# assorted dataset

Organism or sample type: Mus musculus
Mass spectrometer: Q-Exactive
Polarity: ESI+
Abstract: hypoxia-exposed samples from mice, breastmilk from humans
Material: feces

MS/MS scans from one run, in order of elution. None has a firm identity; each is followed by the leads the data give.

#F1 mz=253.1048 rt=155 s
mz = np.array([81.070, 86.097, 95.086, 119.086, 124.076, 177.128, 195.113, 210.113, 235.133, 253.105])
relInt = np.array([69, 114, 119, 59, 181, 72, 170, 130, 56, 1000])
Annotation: Small ions: 124.076 C7H10NO+, 95.086 C7H11+, 86.097 C5H12N+, 81.070 C6H9+. Commonly read as 86.097 (leucine or isoleucine immonium), though other structures fit.

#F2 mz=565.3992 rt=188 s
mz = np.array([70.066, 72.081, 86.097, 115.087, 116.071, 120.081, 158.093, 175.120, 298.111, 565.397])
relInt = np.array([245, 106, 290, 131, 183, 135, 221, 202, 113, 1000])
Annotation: Tentatively Arg-CA, CC(CCC(=O)NC(CCCNC(=N)N)C(=O)O)C1CCC2C3C(O)CC4CC(O)CCC4(C)C3CC(O)C12C or a related isomer (C30H52N4O6, [M+H]+). Class: Steroids and steroid derivatives.

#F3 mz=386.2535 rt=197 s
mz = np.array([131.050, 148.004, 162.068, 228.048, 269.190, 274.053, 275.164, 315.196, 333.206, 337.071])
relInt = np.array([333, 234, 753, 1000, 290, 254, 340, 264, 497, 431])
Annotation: Ion C20H36NO6+, likely [M+NH4]+ of C20H32O6; structure open. This scan alone may not settle the call.

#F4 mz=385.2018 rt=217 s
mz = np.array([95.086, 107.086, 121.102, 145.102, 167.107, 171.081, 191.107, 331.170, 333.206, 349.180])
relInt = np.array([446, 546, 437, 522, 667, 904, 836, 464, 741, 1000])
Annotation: Tentative composition C23H29O5+.

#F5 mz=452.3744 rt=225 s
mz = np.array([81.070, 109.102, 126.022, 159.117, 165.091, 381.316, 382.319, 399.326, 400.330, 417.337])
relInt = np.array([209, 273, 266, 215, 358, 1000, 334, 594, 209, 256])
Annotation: Ion C27H50NO4+, likely [M+NH4]+ of C27H46O4; structure open. Class: Steroids and steroid derivatives.
Possible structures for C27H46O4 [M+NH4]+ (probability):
  12% 3alpha,7alpha,12alpha-trihydroxy-5beta-cholestan-26-al, CC(C=O)CCCC(C)C1CCC2C3C(O)CC4CC(O)CCC4(C)C3CC(O)C12C
  4% 5-Cholestene-3beta,7alpha,12alpha,25-tetrol, CC(CCCC(C)(C)O)C1CCC2C3C(O)C=C4CC(O)CCC4(C)C3CC(O)C12C
  3% CC(CCC(O)C(C)(C)O)C1CCC2C3C(O)CC4CC(=O)CCC4(C)C3CCC12C
  81% other

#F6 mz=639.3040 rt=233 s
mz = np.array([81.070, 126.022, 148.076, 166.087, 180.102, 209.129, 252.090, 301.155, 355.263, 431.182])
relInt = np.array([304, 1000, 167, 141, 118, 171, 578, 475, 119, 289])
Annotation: Small ions: 81.070 C6H9+.

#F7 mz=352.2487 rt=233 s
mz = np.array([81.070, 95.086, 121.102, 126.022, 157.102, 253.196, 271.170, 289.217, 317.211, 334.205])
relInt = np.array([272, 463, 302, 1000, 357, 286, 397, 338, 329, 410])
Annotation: Ion C20H34NO4+, likely [M+NH4]+ of C20H30O4; structure open.
Possible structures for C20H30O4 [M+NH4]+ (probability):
  6% CC1(C(=O)O)CCCC2(C)C3CCC4CC3(CCC12)CC4C(=O)O
  6% CC1(O)C(=O)C23CCC4C(C)(C(=O)O)CCCC4(C)C2CCC1C3
  5% Agathic acid, C=C1CCC2C(C)(C(=O)O)CCCC2(C)C1CCC(C)=CC(=O)O
  4% CC(C)C1(O)C=C2C(=O)CC3C(C)(C(=O)O)CCCC3(C)C2CC1
  3% Cassaic acid, CC1C(=CC(=O)O)CCC2C1C(=O)CC1C(C)(C)C(O)CCC21C
  76% other

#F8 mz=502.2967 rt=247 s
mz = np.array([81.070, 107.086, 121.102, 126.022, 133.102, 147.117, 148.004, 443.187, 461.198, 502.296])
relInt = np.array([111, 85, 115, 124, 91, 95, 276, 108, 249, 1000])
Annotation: Small ions: 147.117 C11H15+, 133.102 C10H13+, 121.102 C9H13+, 107.086 C8H11+, 81.070 C6H9+.

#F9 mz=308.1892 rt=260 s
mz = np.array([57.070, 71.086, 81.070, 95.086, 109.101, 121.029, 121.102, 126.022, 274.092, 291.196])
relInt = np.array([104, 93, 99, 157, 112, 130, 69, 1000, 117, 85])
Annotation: Ion C14H30NO4S+, likely [M+H]+ of C14H29NO4S; structure open. Class: Fatty Acyls.
Possible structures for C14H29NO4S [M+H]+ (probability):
  20% Tau-C12:0, CCCCCCCCCCCC(=O)NCCS(=O)(=O)O
  80% other

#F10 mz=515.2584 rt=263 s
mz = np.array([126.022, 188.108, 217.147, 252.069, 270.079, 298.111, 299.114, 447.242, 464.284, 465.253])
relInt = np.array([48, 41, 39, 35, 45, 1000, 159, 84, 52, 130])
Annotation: Formula candidates: C28H39N2O5S+ 0.09.

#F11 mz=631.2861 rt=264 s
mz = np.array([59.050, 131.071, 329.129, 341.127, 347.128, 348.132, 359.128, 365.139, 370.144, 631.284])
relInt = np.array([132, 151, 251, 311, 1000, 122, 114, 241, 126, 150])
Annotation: Small ions: 131.071 C6H11O3+, 59.050 C3H7O+.

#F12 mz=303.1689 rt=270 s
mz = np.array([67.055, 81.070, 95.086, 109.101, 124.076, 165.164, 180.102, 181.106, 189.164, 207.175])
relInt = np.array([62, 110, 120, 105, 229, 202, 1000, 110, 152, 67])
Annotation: Small ions: 165.164 C12H21+, 124.076 C7H10NO+, 109.101 C8H13+, 95.086 C7H11+, 81.070 C6H9+, 67.055 C5H7+.

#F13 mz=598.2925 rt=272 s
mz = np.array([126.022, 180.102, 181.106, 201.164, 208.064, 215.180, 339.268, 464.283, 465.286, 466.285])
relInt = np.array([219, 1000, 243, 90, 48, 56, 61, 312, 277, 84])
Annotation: [M+NH4]+ of C26H45NO9S2; probably Taurochenodeoxycholic acid 3-sulfate, CC(CCC(=O)NCCS(=O)(=O)O)C1CCC2C3C(O)CC4CC(OS(=O)(=O)O)CCC4(C)C3CCC12C or a near isomer. The selected precursor is its M+1 isotope peak.

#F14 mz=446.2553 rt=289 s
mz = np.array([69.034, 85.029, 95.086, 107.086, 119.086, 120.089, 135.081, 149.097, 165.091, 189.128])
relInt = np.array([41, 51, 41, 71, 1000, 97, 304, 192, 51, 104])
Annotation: Ion C25H36NO6+, likely [M+NH4]+ of C25H32O6; structure open. This scan alone may not settle the call.
Possible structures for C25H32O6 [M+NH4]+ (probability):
  11% Cc1ccc(C2OC(C(O)CO)C3OC(c4ccc(C)c(C)c4)OC(C)C3O2)cc1C
  7% Cc1ccc(C2OC3COC(c4ccc(C(C)C)cc4)OC3C(C(O)CO)O2)cc1C
  4% Cc1ccc(C2OCC3OC(c4ccc(C(C)C)cc4)OC(C(O)CO)C3O2)cc1C
  78% other

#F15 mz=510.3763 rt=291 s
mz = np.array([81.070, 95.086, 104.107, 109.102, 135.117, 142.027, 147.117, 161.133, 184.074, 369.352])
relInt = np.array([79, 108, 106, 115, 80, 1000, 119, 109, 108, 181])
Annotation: Small ions: 161.133 C12H17+, 147.117 C11H15+, 135.117 C10H15+, 109.102 C8H13+, 104.107 C5H14NO+, 95.086 C7H11+, 81.070 C6H9+.

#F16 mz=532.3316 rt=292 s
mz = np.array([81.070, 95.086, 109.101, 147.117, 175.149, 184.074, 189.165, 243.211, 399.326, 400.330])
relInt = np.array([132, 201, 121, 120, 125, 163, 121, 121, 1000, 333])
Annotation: Small ions: 147.117 C11H15+, 109.101 C8H13+, 95.086 C7H11+, 81.070 C6H9+.

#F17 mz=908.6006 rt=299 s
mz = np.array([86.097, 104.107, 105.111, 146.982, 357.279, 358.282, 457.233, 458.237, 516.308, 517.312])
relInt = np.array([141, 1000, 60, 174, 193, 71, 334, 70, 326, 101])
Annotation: Small ions: 104.107 C5H14NO+, 86.097 C5H12N+. Commonly read as 104.107 (choline), though other structures fit.

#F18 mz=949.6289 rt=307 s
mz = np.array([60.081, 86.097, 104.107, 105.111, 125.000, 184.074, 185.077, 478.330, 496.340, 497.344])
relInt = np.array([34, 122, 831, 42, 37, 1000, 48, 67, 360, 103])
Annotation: Small ions: 104.107 C5H14NO+, 86.097 C5H12N+. Commonly read as 104.107 (choline), though other structures fit.

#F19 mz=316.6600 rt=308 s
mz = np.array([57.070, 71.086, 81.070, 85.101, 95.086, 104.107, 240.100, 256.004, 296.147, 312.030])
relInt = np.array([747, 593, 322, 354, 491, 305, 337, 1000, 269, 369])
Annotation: Small ions: 104.107 C5H14NO+, 95.086 C7H11+, 85.101 C6H13+, 81.070 C6H9+, 71.086 C5H11+, 57.070 C4H9+. Commonly read as 104.107 (choline), though other structures fit.

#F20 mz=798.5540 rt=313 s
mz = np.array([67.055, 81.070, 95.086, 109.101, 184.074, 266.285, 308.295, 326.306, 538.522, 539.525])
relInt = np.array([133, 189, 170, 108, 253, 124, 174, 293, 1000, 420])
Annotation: Small ions: 109.101 C8H13+, 95.086 C7H11+, 81.070 C6H9+, 67.055 C5H7+.

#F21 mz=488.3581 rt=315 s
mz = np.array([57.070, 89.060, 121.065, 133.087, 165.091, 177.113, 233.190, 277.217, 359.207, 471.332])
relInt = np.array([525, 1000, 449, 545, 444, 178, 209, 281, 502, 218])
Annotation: [M+NH4]+ of C26H46O7, probably CC(C)(C)CC(C)(C)c1ccc(OCCOCCOCCOCCOCCOCCO)cc1. Class: Benzene and substituted derivatives.
Possible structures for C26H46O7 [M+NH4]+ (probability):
  77% CC(C)(C)CC(C)(C)c1ccc(OCCOCCOCCOCCOCCOCCO)cc1
  23% other

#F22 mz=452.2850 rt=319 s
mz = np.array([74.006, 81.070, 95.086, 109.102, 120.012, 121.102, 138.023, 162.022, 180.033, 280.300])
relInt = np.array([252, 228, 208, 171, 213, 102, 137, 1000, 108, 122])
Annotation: [M+H]+ of C25H41NO4S; best candidate, uncertain: CC(=O)NC(CS(=O)CC=C(C)CCC=C(C)CCC=C(C)CCC=C(C)C)C(=O)O.
Possible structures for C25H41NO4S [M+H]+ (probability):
  52% CC(=O)NC(CS(=O)CC=C(C)CCC=C(C)CCC=C(C)CCC=C(C)C)C(=O)O
  48% other

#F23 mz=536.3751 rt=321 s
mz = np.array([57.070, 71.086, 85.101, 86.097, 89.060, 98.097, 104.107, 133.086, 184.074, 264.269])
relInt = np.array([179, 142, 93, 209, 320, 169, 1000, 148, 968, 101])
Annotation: Small ions: 133.086 C6H13O3+, 104.107 C5H14NO+, 98.097 C6H12N+, 89.060 C4H9O2+, 86.097 C5H12N+, 85.101 C6H13+, 71.086 C5H11+, 57.070 C4H9+. Commonly read as 104.107 (choline), 89.060 (polyethylene glycol unit), though other structures fit.

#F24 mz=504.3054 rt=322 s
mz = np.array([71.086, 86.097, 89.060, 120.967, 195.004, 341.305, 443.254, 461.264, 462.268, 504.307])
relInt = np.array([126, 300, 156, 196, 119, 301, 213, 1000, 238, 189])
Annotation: Probably LPE 18:0, C23H48NO7P, as [M+Na]+.

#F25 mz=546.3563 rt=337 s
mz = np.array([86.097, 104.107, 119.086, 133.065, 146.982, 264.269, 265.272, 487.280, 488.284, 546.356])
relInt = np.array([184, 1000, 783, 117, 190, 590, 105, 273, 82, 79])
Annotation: Tentatively the lipid LPC 18:0 (C26H54NO7P, [M+Na]+).

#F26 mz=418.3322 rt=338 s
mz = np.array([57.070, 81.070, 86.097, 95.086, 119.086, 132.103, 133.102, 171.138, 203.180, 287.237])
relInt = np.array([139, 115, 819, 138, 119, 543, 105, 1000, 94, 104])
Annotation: Probably FA 20:4 amide of leucine, C26H43NO3, as [M+H]+.

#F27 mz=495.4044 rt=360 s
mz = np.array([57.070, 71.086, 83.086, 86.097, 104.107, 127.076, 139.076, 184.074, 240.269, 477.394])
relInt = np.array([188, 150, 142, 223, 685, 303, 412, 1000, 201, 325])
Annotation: Neutral losses: H2O to 477.394. Small ions: 139.076 C8H11O2+, 127.076 C7H11O2+, 104.107 C5H14NO+, 86.097 C5H12N+, 83.086 C6H11+, 71.086 C5H11+, 57.070 C4H9+. Commonly read as 104.107 (choline), though other structures fit.

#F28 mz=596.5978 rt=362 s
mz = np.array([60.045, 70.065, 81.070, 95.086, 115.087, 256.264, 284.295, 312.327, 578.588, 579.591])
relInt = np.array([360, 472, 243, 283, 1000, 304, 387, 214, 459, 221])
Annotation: Composition C38H78NO3+; not identified further. Class: Sphingolipids.

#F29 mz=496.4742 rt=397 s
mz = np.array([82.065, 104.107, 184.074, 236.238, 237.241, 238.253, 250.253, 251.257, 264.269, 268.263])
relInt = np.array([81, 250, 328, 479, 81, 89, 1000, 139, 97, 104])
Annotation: Small ions: 104.107 C5H14NO+, 82.065 C5H8N+. Commonly read as 104.107 (choline), though other structures fit.

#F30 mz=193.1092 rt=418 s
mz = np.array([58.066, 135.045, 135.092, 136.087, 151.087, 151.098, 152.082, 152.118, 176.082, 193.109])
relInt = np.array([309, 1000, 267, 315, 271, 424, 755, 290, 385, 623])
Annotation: Tentative composition C9H13N4O+. Another ion of the same compound would help confirm this.

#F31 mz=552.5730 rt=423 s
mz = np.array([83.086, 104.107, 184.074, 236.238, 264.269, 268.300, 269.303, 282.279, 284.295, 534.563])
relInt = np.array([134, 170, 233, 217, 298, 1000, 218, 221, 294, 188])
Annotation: Ion C36H74NO2+, likely [M+H]+ of C36H73NO2; structure open. This scan alone may not settle the call.
Possible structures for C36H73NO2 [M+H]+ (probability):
  27% N-[(2S,3R)-3-hydroxyoctadecan-2-yl]octadecanamide, CCCCCCCCCCCCCCCCCC(=O)NC(C)C(O)CCCCCCCCCCCCCCC
  3% N-(12-hydroxyoctadecyl)octadecanamide, CCCCCCCCCCCCCCCCCC(=O)NCCCCCCCCCCCC(O)CCCCCC
  70% other

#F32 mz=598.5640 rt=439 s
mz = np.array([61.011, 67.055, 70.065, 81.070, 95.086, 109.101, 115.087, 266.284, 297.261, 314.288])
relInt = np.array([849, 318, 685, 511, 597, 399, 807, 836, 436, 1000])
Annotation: Small ions: 115.087 C5H11N2O+, 109.101 C8H13+, 95.086 C7H11+, 81.070 C6H9+, 70.065 C4H8N+, 67.055 C5H7+. Commonly read as 70.065 (proline immonium), though other structures fit.

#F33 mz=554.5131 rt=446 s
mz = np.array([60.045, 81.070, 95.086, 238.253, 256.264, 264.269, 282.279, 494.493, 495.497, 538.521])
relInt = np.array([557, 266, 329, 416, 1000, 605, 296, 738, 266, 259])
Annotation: Probably Cer 34:1;O3, C34H67NO4, as [M+H]+.

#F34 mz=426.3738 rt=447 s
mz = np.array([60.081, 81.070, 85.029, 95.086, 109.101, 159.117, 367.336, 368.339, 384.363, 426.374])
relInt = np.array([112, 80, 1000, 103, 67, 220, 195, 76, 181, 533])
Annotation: Composition C29H48NO+; not identified further. Another ion of the same compound would help confirm this.

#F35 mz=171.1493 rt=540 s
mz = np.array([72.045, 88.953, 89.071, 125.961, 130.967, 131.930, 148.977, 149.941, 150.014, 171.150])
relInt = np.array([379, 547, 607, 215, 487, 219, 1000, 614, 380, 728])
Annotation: Tentative composition C9H19N2O+. Some main peaks are unassigned, so the spectrum may be mixed.
